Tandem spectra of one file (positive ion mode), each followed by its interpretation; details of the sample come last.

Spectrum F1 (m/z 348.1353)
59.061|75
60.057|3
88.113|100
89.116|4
Small ions: 88.113 C5H14N+, 59.061 C2H7N2+. Tentative formulas, best first: C20H18N3O3+ (score 0.32, explains 87%). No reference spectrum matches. Retention time: 106 s.

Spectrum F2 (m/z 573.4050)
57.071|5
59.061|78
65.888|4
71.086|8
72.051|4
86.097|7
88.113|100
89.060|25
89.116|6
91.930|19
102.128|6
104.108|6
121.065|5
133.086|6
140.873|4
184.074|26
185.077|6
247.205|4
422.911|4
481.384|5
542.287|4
Ion formula probably C31H57O9+. Some main peaks are unassigned, so the spectrum may be mixed. Retention time: 201 s.

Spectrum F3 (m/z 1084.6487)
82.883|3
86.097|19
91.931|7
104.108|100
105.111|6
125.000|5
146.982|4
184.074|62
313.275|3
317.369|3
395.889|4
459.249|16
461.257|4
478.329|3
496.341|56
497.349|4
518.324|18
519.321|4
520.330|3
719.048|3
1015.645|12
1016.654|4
Small ions: 104.108 C5H14NO+, 86.097 C5H12N+. No confident formula. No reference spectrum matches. Retention time: 234 s.

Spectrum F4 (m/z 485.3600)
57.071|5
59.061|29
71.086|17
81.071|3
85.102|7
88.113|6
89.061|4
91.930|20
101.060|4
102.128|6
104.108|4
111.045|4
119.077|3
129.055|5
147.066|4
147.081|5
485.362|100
Small ions: 104.108 C5H14NO+, 102.128 C6H16N+, 89.061 C4H9O2+, 88.113 C5H14N+, 85.102 C6H13+, 81.071 C6H9+, 71.086 C5H11+, 59.061 C2H7N2+, 57.071 C4H9+. No confident formula. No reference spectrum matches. Retention time: 280 s.

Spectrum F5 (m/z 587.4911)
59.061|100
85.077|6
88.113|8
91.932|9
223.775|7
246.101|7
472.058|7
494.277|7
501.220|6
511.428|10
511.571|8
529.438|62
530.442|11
Small ions: 88.113 C5H14N+, 85.077 C4H9N2+, 59.061 C2H7N2+. No confident formula. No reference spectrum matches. Retention time: 541 s.

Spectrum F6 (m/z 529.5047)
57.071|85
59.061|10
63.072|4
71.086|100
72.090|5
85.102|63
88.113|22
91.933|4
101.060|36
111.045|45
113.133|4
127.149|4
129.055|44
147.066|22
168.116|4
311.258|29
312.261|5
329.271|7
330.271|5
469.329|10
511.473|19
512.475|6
Ion formula probably C32H66NO4+. Class: Fatty Acyls. What was isolated is the M+1 isotope of that ion. Retention time: 623 s.

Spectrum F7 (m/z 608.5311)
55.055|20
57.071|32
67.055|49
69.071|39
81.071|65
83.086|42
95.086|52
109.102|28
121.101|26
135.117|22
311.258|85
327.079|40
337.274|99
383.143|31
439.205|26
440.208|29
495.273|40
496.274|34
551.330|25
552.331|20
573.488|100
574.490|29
Small ions: 135.117 C10H15+, 121.101 C9H13+, 109.102 C8H13+, 95.086 C7H11+, 83.086 C6H11+, 81.071 C6H9+, 69.071 C5H9+, 67.055 C5H7+, 57.071 C4H9+, 55.055 C4H7+. No confident formula. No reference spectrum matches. Retention time: 785 s.

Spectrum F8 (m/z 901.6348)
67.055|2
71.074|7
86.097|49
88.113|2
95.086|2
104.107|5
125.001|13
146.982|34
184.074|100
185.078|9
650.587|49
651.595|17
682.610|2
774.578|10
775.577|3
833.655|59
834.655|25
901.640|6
Small ions: 104.107 C5H14NO+, 86.097 C5H12N+. No confident formula. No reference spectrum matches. Retention time: 809 s.

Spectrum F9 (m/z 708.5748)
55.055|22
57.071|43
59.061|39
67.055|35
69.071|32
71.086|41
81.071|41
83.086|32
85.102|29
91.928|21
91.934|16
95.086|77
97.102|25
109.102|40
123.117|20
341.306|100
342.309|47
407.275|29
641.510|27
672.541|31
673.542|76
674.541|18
Mass differences fit H2O + NH3 to 673.542. Small ions: 123.117 C9H15+, 109.102 C8H13+, 97.102 C7H13+, 95.086 C7H11+, 85.102 C6H13+, 83.086 C6H11+, 81.071 C6H9+, 71.086 C5H11+, 69.071 C5H9+, 67.055 C5H7+, 59.061 C2H7N2+, 57.071 C4H9+, 55.055 C4H7+. No confident formula. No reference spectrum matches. Retention time: 825 s.

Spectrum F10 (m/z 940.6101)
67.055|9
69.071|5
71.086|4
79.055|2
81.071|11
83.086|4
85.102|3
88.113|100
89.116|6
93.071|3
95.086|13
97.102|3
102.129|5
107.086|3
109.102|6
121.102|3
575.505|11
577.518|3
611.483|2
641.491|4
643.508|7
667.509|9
Small ions: 109.102 C8H13+, 102.129 C6H16N+, 95.086 C7H11+, 88.113 C5H14N+, 81.071 C6H9+, 69.071 C5H9+, 67.055 C5H7+. No confident formula. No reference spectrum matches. Retention time: 948 s.

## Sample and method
Species: Homo sapiens
Mass spectrometer: Q-Exactive
Preparation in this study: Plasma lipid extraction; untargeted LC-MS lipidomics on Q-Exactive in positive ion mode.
Clinical group: normal control
Method: positive mode LC-MS, Q-Exactive
Material: plasma
Dataset: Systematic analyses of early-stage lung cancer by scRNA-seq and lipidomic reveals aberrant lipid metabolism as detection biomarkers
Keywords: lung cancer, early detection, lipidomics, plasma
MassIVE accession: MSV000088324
